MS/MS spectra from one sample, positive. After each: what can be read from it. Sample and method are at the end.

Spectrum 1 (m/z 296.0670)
104.106 [100](C5H14NO+ choline)  105.112 [6]
114.895 [7]  119.091 [6]
130.053 [6]  132.076 [12]
137.072 [6]  138.048 [6]
146.978 [6]  150.000 [6]
162.116 [6]  163.111 [6]
168.970 [5]  169.985 [6]
170.027 [13]  174.894 [6]
180.901 [9]  193.106 [5]
196.880 [6]  199.990 [7]
212.852 [14]  213.070 [7]
229.981 [6]  232.946 [6]
236.993 [62](C5H11KO6P+ from *CCOP(=O)([O-])OCC(O)CO)  237.994 [7]
249.914 [7]  296.063 [29](C8H20KNO6P+ precursor)
Annotation: [M+K]+ of C8H20NO6P, probably Glycero-3-phosphocholine, C[N+](C)(C)CCOP(=O)([O-])OCC(O)CO. A better scan would help confirm this. tR 0.3 min.
Candidates for C8H20NO6P [M+K]+, with the chance of each: Glycero-3-phosphocholine, C[N+](C)(C)CCOP(=O)([O-])OCC(O)CO (0.74); none of these (0.26)

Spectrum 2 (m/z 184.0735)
71.011 [6]  91.054 [7]
95.049 [10]  97.967 [4]
98.983 [88](H4O4P+ loss of C5H11N)  103.055 [5]
104.107 [17](C5H14NO+ choline)  105.113 [5]
116.967 [6]  119.048 [10]
120.993 [5]  123.041 [4]
124.999 [100](C2H6O4P+ loss of C3H9N)  126.002 [6]
136.077 [5]  137.072 [5]
138.086 [5]  144.918 [5]
145.974 [4]  147.991 [5]
159.009 [6]  166.000 [4]
166.064 [10]  167.061 [4]
171.130 [5]  180.912 [5]
182.000 [5]  184.072 [32]
Annotation: [M]+ of C5H15NO4P, probably Phosphocholine, C[N+](C)(C)CCOP(=O)([O-])O. tR 0.3 min.
Candidates for C5H14NO4P [M]+, with the chance of each: Phosphocholine, C[N+](C)(C)CCOP(=O)([O-])O (0.88); none of these (0.12)

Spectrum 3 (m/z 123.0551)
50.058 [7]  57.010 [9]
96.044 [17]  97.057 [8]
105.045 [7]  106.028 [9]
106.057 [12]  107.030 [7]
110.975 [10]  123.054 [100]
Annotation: Likely formula C6H6N2O ([M+H]+, ion C6H7N2O+). tR 0.4 min.

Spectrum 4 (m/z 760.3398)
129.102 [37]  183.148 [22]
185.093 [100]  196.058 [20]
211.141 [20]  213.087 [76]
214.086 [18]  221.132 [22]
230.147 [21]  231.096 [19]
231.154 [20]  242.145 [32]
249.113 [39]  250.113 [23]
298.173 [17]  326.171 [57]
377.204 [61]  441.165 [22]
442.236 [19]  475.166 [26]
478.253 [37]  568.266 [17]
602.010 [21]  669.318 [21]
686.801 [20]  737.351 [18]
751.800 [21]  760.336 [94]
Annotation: By mass alone: 129.102 C6H13N2O+. tR 2.5 min.

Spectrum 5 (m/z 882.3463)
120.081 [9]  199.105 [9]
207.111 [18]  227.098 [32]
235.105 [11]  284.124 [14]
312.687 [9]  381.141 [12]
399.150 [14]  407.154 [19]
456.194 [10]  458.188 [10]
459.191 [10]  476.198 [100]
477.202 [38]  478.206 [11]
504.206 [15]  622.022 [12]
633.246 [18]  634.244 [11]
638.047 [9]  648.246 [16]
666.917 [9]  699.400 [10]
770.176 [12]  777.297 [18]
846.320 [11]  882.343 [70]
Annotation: Precursor loses 2 H2O to 846.320. By mass alone: 120.081 C8H10N+. tR 2.6 min.

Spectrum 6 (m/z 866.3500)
177.088 [8](C7H9N6+)  199.108 [11](C12H13N3+•)
207.111 [13]  227.101 [31](C10H15N2O4+)
235.108 [23](C12H15N2O3+)  284.125 [20]
327.168 [10]  355.159 [28]
356.162 [9]  371.158 [7]
372.156 [8]  407.152 [16]
408.155 [8]  442.194 [19]
460.203 [100]  461.205 [23]
527.214 [14]  575.220 [8]
615.244 [8]  632.246 [18]
633.249 [29]  634.243 [8]
690.275 [9]  761.312 [32]
762.317 [14]  763.309 [7]
848.334 [9](C36H50N9O15+ loss of H2O)  866.349 [75](C36H52N9O16+ precursor)
Annotation: Tentative composition C36H52N9O16+. tR 2.8 min.
Candidates for C36H51N9O16 [M+H]+, with the chance of each: CC(NC(=O)CNC(=O)C(CCC(=O)O)NC(=O)C1CCCN1C(=O)C(CC(=O)O)NC(=O)CNC(=O)C(C)NC(=O)C(N)Cc1ccc(O)cc1)C(=O)NC(CO)C(=O)O (in silico) (0.12); none of these (0.88)

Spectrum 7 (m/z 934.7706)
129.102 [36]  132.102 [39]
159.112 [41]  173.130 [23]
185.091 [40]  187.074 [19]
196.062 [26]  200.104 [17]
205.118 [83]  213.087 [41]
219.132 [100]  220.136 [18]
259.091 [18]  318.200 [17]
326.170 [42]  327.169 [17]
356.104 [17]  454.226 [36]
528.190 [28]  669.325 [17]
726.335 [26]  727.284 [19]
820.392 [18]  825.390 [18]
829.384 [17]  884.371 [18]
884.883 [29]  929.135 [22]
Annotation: By mass alone: 132.102 C6H14NO2+, 129.102 C6H13N2O+. tR 3.6 min.

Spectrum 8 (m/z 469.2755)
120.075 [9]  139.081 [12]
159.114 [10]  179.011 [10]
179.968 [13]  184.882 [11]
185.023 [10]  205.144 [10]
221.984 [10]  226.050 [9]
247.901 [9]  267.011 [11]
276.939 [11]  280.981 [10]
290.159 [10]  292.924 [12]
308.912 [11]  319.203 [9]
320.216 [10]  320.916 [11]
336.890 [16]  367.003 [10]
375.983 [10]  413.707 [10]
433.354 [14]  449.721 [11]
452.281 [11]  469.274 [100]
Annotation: Tentative composition C21H37N6O6+. A better scan would help confirm this. Much of the strong signal is not assigned to this ion. tR 4.9 min.

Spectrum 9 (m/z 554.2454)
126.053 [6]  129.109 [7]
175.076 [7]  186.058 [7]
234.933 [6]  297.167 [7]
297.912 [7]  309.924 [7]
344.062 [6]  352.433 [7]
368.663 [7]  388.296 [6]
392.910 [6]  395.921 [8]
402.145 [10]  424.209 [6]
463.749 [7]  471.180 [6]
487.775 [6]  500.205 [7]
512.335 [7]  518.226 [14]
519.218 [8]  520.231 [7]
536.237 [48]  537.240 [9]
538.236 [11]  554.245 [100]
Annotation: Precursor loses 2 H2O to 518.226. Tentative formulas, best first: C30H34F2N3O5+ (score 0.17, explains 55%). tR 5.0 min.

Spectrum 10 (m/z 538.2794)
110.074 [8]  145.100 [9](C11H13+)
148.004 [100](C2H7NNaO3S+)  209.993 [9]
225.156 [9]  241.099 [9]
253.121 [9]  253.168 [9]
275.860 [8]  290.111 [8]
291.962 [9]  339.884 [8]
370.028 [9]  394.266 [8]
413.262 [9](C24H38NaO4+)  420.001 [9]
447.214 [9](C23H36NaO5S+ loss of C3H9NO2)  477.530 [9]
484.254 [20]  491.248 [10]
491.597 [9]  502.257 [39]
503.264 [11]  504.249 [17]
519.401 [9]  520.263 [16]
521.272 [21](C26H44NNaO6S+•)  538.276 [18](C26H45NNaO7S+ precursor)
Annotation: [M+Na]+ of C26H45NO7S; a weak lead is Taurocholic acid, CC(CCC(=O)NCCS(=O)(=O)O)C1CCC2C3C(O)CC4CC(O)CCC4(C)C3CC(O)C12C or something close to it. Likely class: Steroids and steroid derivatives. tR 5.1 min.
Candidates for C26H45NO7S [M+Na]+, with the chance of each: taurohyocholic acid, CC(CCC(=O)NCCS(=O)(=O)O)C1CCC2C3C(O)C(O)C4CC(O)CCC4(C)C3CCC12C (0.10); CC(CCC(=O)NCCS(=O)(=O)O)C1CCC2C3(O)CCC4CC(O)CCC4(C)C3CC(O)C12C (0.05); CC(CCC(=O)NCCS(=O)(=O)O)C1CCC2C3CC(O)C4CC(O)CCC4(C)C3CC(O)C12C (0.05); Taurocholic acid, CC(CCC(=O)NCCS(=O)(=O)O)C1CCC2C3C(O)CC4CC(O)CCC4(C)C3CC(O)C12C (0.04); none of these (0.76)

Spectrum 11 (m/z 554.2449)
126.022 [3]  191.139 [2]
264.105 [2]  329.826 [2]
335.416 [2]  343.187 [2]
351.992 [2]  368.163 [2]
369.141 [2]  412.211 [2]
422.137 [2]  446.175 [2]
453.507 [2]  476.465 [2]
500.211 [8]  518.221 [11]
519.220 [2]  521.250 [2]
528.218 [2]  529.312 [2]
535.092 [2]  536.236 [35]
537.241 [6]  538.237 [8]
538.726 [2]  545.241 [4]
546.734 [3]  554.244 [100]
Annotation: Precursor loses 2 H2O to 518.221, 3 H2O to 500.211. Tentative formulas, best first: C34H37NO4P+ (score 0.43, explains 59%). tR 5.1 min.

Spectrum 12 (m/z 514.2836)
126.020 [100]  147.113 [19]
159.114 [21]  175.150 [19](C10H23S+)
199.150 [27](C12H23S+)  201.126 [16](C14H17O+)
208.062 [34](C7H14NO4S+)  209.141 [16](C12H19NO2+•)
213.166 [18](C13H25S+)  225.164 [25](C17H21+)
227.145 [29](C13H23OS+)  234.075 [16](C12H12NO4+)
237.163 [16](C18H21+)  243.135 [16](C16H19O2+)
253.199 [15](C16H29S+)  317.224 [19](C24H29+)
335.237 [77]  337.255 [44]
353.247 [46]  355.267 [33](C21H39O2S+)
371.258 [18]  460.248 [32](C26H38NO4S+ loss of 3 H2O)
461.259 [23](C26H39NO4S+•)  462.266 [48]
478.256 [25](C26H40NO5S+ loss of 2 H2O)  479.267 [20](C26H41NO5S+•)
480.272 [20]  496.276 [19]
Annotation: Ion formula C26H44NO7S+; adduct and structure open. Likely class: Steroids and steroid derivatives. tR 5.3 min.
Candidates for C26H43NO7S [M+H]+, with the chance of each: CC(C=CC(=O)NCCS(=O)(=O)O)C1CCC2C3C(O)C(O)C4CC(O)CCC4(C)C3CCC12C (0.07); 7-oxo-taurodeoxycholate, CC(CCC(=O)NCCS(=O)(=O)O)C1CCC2C3C(=O)CC4CC(O)CCC4(C)C3CC(O)C12C (0.03); none of these (0.90)

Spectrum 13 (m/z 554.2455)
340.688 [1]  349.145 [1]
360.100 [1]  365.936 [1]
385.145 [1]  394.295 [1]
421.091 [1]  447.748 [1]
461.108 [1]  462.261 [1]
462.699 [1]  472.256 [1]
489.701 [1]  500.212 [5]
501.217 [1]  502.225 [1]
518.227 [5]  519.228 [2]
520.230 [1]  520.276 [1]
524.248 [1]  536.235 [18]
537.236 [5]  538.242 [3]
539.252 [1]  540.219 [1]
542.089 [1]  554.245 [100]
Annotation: Precursor loses H2O to 536.235, 3 H2O to 500.212. Tentative formulas, best first: C34H37NO4P+ (score 0.16, explains 63%). tR 5.7 min.

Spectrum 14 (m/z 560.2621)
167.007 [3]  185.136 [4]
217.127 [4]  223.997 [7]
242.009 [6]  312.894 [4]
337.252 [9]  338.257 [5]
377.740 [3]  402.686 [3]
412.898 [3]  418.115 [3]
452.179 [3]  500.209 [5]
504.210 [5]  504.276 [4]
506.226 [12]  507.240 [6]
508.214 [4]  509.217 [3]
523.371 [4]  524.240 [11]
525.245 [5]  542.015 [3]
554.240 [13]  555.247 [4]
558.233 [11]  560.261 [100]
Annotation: Precursor loses 2 H2O to 524.240. tR 5.8 min.

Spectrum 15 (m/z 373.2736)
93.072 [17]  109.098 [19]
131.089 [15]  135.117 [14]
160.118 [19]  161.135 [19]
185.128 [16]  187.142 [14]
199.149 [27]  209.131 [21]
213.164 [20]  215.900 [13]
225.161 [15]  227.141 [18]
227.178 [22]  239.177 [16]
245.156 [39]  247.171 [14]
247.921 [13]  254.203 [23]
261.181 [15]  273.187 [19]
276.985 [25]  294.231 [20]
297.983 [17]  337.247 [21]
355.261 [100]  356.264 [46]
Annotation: Ion formula C24H37O3+; adduct and structure open. Much of the strong signal is not assigned to this ion. tR 6.8 min.

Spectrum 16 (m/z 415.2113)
97.073 [7]  107.086 [15](C8H11+)
117.069 [10](C9H9+)  119.084 [100](C9H11+)
120.088 [17]  134.985 [7]
135.080 [25](C9H11O+)  140.984 [8]
142.995 [7]  144.106 [12]
223.916 [7]  234.950 [7]
239.916 [7]  250.878 [8]
263.943 [8]  264.920 [7]
269.115 [7](C17H17O3+)  279.132 [7]
311.931 [7]  314.912 [7]
324.215 [9]  331.324 [7]
332.869 [8]  333.919 [8]
343.855 [9]  344.350 [10]
356.942 [8]  397.003 [8]
Annotation: Likely formula C24H30O6 ([M+H]+, ion C24H31O6+). tR 7.8 min.

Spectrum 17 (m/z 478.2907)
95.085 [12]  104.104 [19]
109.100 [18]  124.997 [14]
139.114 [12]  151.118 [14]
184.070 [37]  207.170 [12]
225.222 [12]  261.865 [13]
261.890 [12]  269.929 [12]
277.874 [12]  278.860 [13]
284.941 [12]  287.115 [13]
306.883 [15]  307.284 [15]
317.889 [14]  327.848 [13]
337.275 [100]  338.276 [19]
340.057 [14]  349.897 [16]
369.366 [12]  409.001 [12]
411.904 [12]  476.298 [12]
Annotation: Tentative composition C23H45NO7P+. Much of the strong signal is not assigned to this ion. tR 8.3 min.

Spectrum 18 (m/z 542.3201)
104.105 [27](C5H14NO+)  110.928 [4]
127.879 [3]  137.128 [3]
139.027 [3]  146.979 [16]
147.118 [3]  184.073 [24]
203.185 [3]  269.236 [3]
312.047 [3]  320.264 [4]
337.275 [13]  338.279 [11]
400.130 [4]  401.006 [3]
408.731 [3]  414.412 [3]
425.160 [4]  431.996 [3]
483.126 [4]  483.247 [100](C23H41NaO7P+ loss of C3H9N)
483.323 [5]  484.249 [18]
485.254 [9]  502.320 [4]
539.826 [5]  542.324 [19](C26H50NNaO7P+ precursor)
Annotation: Likely formula C26H50NO7P ([M+Na]+, ion C26H50NNaO7P+). Likely class: Glycerophospholipids. tR 8.5 min.

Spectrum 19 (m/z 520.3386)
104.107 [13](C5H14NO+)  125.000 [6](C2H6O4P+)
146.981 [16]  184.073 [100]
185.076 [10]  258.113 [4](C15H16NO3+)
313.273 [12](C19H37O3+)  337.272 [7](C21H37O3+)
459.246 [4]  502.321 [3]
518.319 [4]  520.333 [17](C26H51NO7P+ precursor)
Annotation: A weak lead: LPC 18:2, C26H50NO7P, [M+H]+. tR 8.5 min.

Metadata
Sample origin: Mus musculus
MS platform: maXis
Preparation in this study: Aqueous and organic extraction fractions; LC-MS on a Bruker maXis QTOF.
Extract: aqueous
Study: Mouse dataset
Repository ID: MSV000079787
